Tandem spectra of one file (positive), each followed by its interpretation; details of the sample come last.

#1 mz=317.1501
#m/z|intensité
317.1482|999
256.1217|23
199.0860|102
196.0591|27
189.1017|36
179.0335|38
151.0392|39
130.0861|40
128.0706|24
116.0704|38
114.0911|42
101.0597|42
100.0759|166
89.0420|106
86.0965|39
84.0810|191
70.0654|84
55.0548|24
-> Small ions: 116.0704 C5H10NO2+, 86.0965 C5H12N+, 84.0810 C5H10N+, 70.0654 C4H8N+, 55.0548 C4H7+. Often a marker: 86.0965 (leucine or isoleucine immonium), 84.0810 (lysine or pipecolate immonium), 70.0654 (proline immonium); isomers are possible. Formula: undetermined. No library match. Eluted at 0.5 min.

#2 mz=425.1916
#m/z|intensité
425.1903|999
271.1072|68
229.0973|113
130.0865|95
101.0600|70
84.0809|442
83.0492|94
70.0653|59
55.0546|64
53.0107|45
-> Small ions: 101.0600 C5H9O2+, 84.0809 C5H10N+, 70.0653 C4H8N+, 55.0546 C4H7+. Often a marker: 84.0809 (lysine or pipecolate immonium); isomers are possible. Formula: undetermined. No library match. Eluted at 0.5 min.

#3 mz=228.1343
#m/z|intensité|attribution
228.1354|999|C10H18N3O3+ (precursor)
210.1264|185|
210.0873|35|
209.1292|38|
198.1245|33|C9H16N3O2+ loss of CH2O
192.1143|197|C10H14N3O+ loss of 2 H2O
182.1168|72|
164.1076|32|
124.0874|29|C6H10N3+ loss of C4H8O3
116.0709|44|C5H10NO2+ loss of C5H8N2O
110.0603|42|C6H8NO+ loss of C4H10N2O2
101.0599|28|C5H9O2+ loss of C5H9N3O
100.0757|111|C5H10NO+ loss of C5H8N2O2
84.0810|125|C5H10N+ loss of C5H8N2O3
84.0447|32|C4H6NO+ loss of C6H12N2O2
83.0494|89|C5H7O+ loss of C5H11N3O2
82.0656|37|C5H8N+ loss of C5H10N2O3
70.0655|79|C4H8N+ loss of C6H10N2O3
-> Ion formula probably C10H18N3O3+. Another ion of the same compound would help confirm this. Confidence 0.90. Eluted at 0.5 min.

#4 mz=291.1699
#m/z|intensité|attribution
291.1705|852|C16H23N2O3+ (precursor)
267.8841|30|
245.1495|38|
191.1179|999|C11H15N2O+ loss of C5H8O2
173.1078|57|C11H13N2+ loss of C5H10O3
146.0809|45|C6H12NO3+ loss of C10H11N
110.0601|37|
101.0598|48|C5H9O2+ loss of C11H14N2O
100.0756|47|C5H10NO+ loss of C11H13NO2
84.0809|234|C5H10N+
70.0655|57|C4H8N+
55.0549|32|
-> Ion formula probably C16H23N2O3+. Confidence 0.65. Eluted at 0.5 min.

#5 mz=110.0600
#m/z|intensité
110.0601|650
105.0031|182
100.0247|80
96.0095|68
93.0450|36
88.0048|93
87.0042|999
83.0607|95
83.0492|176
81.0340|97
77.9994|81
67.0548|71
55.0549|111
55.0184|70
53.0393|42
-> Ion formula C6H8NO+; adduct and structure open. A better scan would help confirm this. Some main peaks are unassigned, so the spectrum may be mixed. Eluted at 0.5 min.

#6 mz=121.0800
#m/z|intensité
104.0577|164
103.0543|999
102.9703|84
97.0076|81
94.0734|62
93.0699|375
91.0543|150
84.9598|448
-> Formula: undetermined. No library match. Eluted at 0.5 min.

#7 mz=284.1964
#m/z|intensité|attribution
284.1963|999|C14H26N3O3+ (precursor)
267.1696|311|C14H23N2O3+ loss of NH3
267.1404|33|
266.1374|148|
249.1605|75|C14H21N2O2+ loss of H2O + NH3
248.1761|36|C14H22N3O+ loss of 2 H2O
231.1495|112|C14H19N2O+ loss of 2 H2O + NH3
230.1650|192|C14H20N3+ loss of 3 H2O
221.1287|128|C12H17N2O2+ loss of C2H9NO
194.1652|131|C11H20N3+ loss of C3H6O3
189.1382|95|C12H17N2+ loss of C2H9NO3
184.0966|75|C9H14NO3+ loss of C5H12N2
177.1382|174|C11H17N2+ loss of C3H9NO3
166.0862|86|C9H12NO2+ loss of C5H14N2O
101.0596|46|C5H9O2+ loss of C9H17N3O
98.0601|95|C5H8NO+ loss of C9H18N2O2
84.0810|154|C5H10N+
70.0654|81|C4H8N+
-> Ion formula probably C14H26N3O3+. A better scan would help confirm this. Confidence 0.74. Eluted at 0.5 min.

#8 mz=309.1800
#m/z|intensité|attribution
309.1807|999|C16H25N2O4+ (precursor)
291.1693|130|C16H23N2O3+ loss of H2O
234.9768|33|
213.1231|202|C10H17N2O3+ loss of C6H8O
209.1286|26|C11H17N2O2+ loss of C5H8O2
195.1133|138|C10H15N2O2+ loss of C6H10O2
193.8593|23|
192.1016|26|C11H14NO2+ loss of C5H11NO2
191.1178|37|C11H15N2O+ loss of C5H10O3
155.0099|38|
136.9996|20|
126.0556|23|C6H8NO2+ loss of C10H17NO2
116.0707|30|C5H10NO2+ loss of C11H15NO2
101.0597|26|C5H9O2+
84.0810|133|C5H10N+
83.0493|21|C5H7O+
70.0653|185|C4H8N+
55.0548|34|C4H7+
-> Ion formula probably C16H25N2O4+. A better scan would help confirm this. Confidence 0.89. Eluted at 0.5 min.

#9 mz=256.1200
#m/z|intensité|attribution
256.1187|999|C12H18NO5+ (precursor)
239.1396|91|
238.0706|243|
232.9279|100|
210.1131|246|C11H16NO3+ loss of CH2O2
209.1283|97|
196.0968|323|C10H14NO3+ loss of C2H4O2
192.0659|214|C10H10NO3+ loss of C2H8O2
164.0702|100|C9H10NO2+ loss of C3H8O3
156.0661|268|C7H10NO3+ loss of C5H8O2
140.0820|93|
138.0553|322|C7H8NO2+ loss of C5H10O3
136.0762|93|C8H10NO+ loss of C4H8O4
130.0864|185|C6H12NO2+ loss of C6H6O3
101.0600|224|C5H9O2+ loss of C7H9NO3
84.0810|461|C5H10N+ loss of C7H8O5
70.0655|289|C4H8N+ loss of C8H10O5
55.0548|97|C4H7+
-> Ion formula probably C12H18NO5+. Confidence 0.74. Eluted at 0.5 min.

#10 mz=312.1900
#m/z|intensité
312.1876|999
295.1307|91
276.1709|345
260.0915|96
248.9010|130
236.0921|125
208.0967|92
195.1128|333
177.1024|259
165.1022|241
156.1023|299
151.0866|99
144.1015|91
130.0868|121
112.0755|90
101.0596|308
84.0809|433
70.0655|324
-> Ranked ion formulas (unconfirmed): C15H26N3O4+ (84% of fragment height). If right, neutral C15H25N3O4, [M+H]+. Assuming C15H26N3O4+: assigned ions: 276.1709 C15H22N3O2+, 208.0967 C11H14NO3+, 195.1128 C10H15N2O2+, 177.1024 C10H13N2O+, 165.1022 C9H13N2O+, 156.1023 C8H14NO2+, 151.0866 C8H11N2O+, 144.1015 C7H14NO2+, 130.0868 C6H12NO2+, 112.0755 C6H10NO+, 101.0596 C5H9O2+, 84.0809 C5H10N+, 70.0655 C4H8N+. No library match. Eluted at 0.5 min.

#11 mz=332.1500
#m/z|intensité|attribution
332.1484|999|C18H22NO5+ (precursor)
301.1303|75|C17H19NO4+•
258.9869|37|
233.0978|32|
232.0969|240|C13H14NO3+ loss of C5H8O2
201.0787|118|C12H11NO2+•
172.0967|34|C8H14NO3+ loss of C10H8O2
101.0603|163|C5H9O2+
87.0447|32|C4H7O2+
86.0971|37|C5H12N+
84.0812|204|C5H10N+
70.0657|50|C4H8N+
61.0408|27|
55.0549|72|C4H7+
-> Ion formula probably C18H22NO5+. Confidence 0.72. Eluted at 0.5 min.

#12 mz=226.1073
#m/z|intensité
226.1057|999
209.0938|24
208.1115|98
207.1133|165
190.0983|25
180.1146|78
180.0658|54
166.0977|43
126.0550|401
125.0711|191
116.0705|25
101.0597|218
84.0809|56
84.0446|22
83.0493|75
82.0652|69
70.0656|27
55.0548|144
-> Losses from the precursor: C2H6O to 180.0658. Small ions: 116.0705 C5H10NO2+, 84.0809 C5H10N+, 84.0446 C4H6NO+, 82.0652 C5H8N+, 70.0656 C4H8N+, 55.0548 C4H7+. Formula: undetermined. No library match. Eluted at 0.5 min.

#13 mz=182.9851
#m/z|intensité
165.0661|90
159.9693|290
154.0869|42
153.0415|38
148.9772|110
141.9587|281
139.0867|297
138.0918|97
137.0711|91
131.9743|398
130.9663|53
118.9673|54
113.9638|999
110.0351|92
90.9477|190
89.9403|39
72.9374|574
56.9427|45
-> Probably not a sample metabolite as such: iron adduct ion, FeC5H7N2O2+. Confidence 0.94. Eluted at 0.6 min.

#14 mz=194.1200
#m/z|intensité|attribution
194.1177|999|C11H16NO2+ (precursor)
188.9246|41|
135.0920|92|
135.0441|570|C8H7O2+ loss of C3H9N
111.9681|20|
107.0492|42|C7H7O+ loss of C4H9NO
94.0649|19|
89.0598|56|
58.0656|162|C3H8N+ loss of C8H8O2
-> Likely formula C11H15NO2 ([M+H]+, ion C11H16NO2+). Confidence 0.81. Eluted at 0.6 min.

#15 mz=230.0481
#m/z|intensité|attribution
230.0480|752|C9H12NO4S+ (precursor)
192.9104|33|
184.0428|999|C8H10NO2S+ loss of CH2O2
166.0991|31|
166.0322|34|
156.0479|45|C7H10NOS+ loss of C2H2O3
135.0276|329|
134.0353|286|
133.0319|339|C5H9O2S+ loss of C4H3NO2
126.0550|233|C6H8NO2+ loss of C3H4O2S
121.0649|43|C8H9O+ loss of CH3NO3S
115.0214|152|C5H7OS+ loss of C4H5NO3
105.0015|33|
100.0756|37|
84.9598|59|
84.0810|118|C5H10N+ loss of C4H2O4S
70.0654|315|C4H8N+ loss of C5H4O4S
58.9955|38|
-> Ion formula probably C9H12NO4S+. Confidence 0.77. Eluted at 0.6 min.

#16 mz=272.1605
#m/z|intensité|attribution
272.1602|999|C12H22N3O4+ (precursor)
266.9109|70|
248.9010|212|
196.1086|92|C9H14N3O2+ loss of C3H8O2
192.9109|263|
192.0416|60|
174.9011|77|
171.0763|68|C7H11N2O3+ loss of C5H11NO
153.0660|77|C7H9N2O2+ loss of C5H13NO2
151.9312|59|
133.0319|74|
128.1071|111|C7H14NO+ loss of C5H8N2O3
126.0918|77|C7H12NO+ loss of C5H10N2O3
122.0603|102|C7H8NO+ loss of C5H14N2O3
101.0597|93|C5H9O2+ loss of C7H13N3O2
84.9600|231|
84.0809|249|C5H10N+ loss of C7H12N2O4
70.0654|88|C4H8N+
-> Ion formula probably C12H22N3O4+. Another ion of the same compound would help confirm this. Confidence 0.78. Eluted at 0.6 min.

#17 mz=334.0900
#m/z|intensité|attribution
334.0901|999|C14H17NNaO7+ (precursor)
286.8221|67|
266.7128|75|
208.0574|283|C8H11NNaO4+ loss of C6H6O3
84.0810|307|C5H10N+
60.9147|55|
-> Ion formula probably C14H17NNaO7+. Confidence 0.51. Eluted at 0.6 min.

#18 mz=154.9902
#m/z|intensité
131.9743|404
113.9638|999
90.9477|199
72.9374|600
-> Reads as inorganic or metal-containing ion. Confidence 0.80. Eluted at 0.6 min.

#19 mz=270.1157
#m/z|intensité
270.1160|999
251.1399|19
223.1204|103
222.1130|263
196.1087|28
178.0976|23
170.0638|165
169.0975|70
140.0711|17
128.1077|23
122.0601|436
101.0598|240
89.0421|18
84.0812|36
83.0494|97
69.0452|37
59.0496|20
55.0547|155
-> Losses from the precursor: CH4S to 222.1130. Ranked ion formulas (unconfirmed): C13H20NO3S+ (82% of fragment height). If right, neutral C13H19NO3S, [M+H]+. Assuming C13H20NO3S+: peaks explained: 222.1130 C12H16NO3+, 170.0638 C8H12NOS+, 128.1077 C7H14NO+, 122.0601 C7H8NO+, 101.0598 C5H9O2+, 89.0421 C4H9S+, 84.0812 C5H10N+, 83.0494 C5H7O+, 59.0496 C3H7O+, 55.0547 C4H7+. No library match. Eluted at 0.6 min.

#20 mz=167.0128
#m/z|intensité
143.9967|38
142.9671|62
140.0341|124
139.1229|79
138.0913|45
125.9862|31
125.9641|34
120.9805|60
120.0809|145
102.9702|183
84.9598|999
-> Probably not a sample metabolite as such: calcium adduct ion, CaC5H7N2O2+. Confidence 0.86. Eluted at 0.6 min.

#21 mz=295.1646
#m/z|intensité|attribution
295.1649|999|C15H23N2O4+ (precursor)
277.1543|45|C15H21N2O3+ loss of H2O
261.1695|29|
250.1834|30|
195.1123|127|C10H15N2O2+ loss of C5H8O2
177.1025|137|C10H13N2O+ loss of C5H10O3
165.1029|39|C9H13N2O+ loss of C6H10O3
138.0539|29|
112.0757|41|C6H10NO+ loss of C9H13NO3
101.0597|186|C5H9O2+ loss of C10H14N2O2
90.8757|22|
84.0810|147|C5H10N+
83.0495|39|C5H7O+
70.0654|57|C4H8N+
64.8853|30|
60.0736|26|
55.0548|121|C4H7+
-> Ion formula probably C15H23N2O4+. A better scan would help confirm this. Confidence 0.76. Eluted at 0.6 min.

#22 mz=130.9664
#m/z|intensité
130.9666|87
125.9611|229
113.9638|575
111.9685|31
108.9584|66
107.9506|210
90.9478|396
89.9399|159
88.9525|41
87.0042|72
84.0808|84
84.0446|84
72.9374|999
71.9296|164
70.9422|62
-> Reads as inorganic or metal-containing ion. Confidence 0.80. Eluted at 0.6 min.

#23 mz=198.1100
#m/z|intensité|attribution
198.1123|999|C10H16NO3+ (precursor)
180.1019|55|C10H14NO2+ loss of H2O
152.1074|207|C9H14NO+ loss of CH2O2
152.0709|46|C8H10NO2+ loss of C2H6O
138.0910|438|C8H12NO+ loss of C2H4O2
135.0181|37|
100.0755|149|C5H10NO+ loss of C5H6O2
98.0600|54|C5H8NO+ loss of C5H8O2
97.0762|56|
89.0421|173|
74.0968|247|C4H12N+ loss of C6H4O3
70.0655|55|C4H8N+ loss of C6H8O3
52.0683|35|
50.0558|33|
-> Likely formula C10H15NO3 ([M+H]+, ion C10H16NO3+). Confidence 0.77. Eluted at 0.6 min.

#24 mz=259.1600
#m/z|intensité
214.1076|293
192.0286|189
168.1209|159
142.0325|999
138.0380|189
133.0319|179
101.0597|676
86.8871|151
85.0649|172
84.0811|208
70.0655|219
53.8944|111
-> Small ions: 84.0811 C5H10N+, 70.0655 C4H8N+. Often a marker: 84.0811 (lysine or pipecolate immonium), 70.0655 (proline immonium); isomers are possible. Formula: undetermined. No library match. Eluted at 0.6 min.

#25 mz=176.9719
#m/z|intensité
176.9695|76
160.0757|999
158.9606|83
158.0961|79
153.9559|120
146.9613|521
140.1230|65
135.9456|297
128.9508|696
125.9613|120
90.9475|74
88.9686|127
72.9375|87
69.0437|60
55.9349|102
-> Probably not a sample metabolite as such: iron adduct ion, FeC3H7NO4+. Confidence 0.94. Eluted at 0.6 min.

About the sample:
Source: Rattus norvegicus
Acquired on: Q Exactive
Preparation in this study: Fecal extracts analysed by reversed-phase C18 LC-MS/MS on a Q Exactive in positive mode.
Treatment: control diet
Material: feces
Project: ONR Primary - Rat - fecal
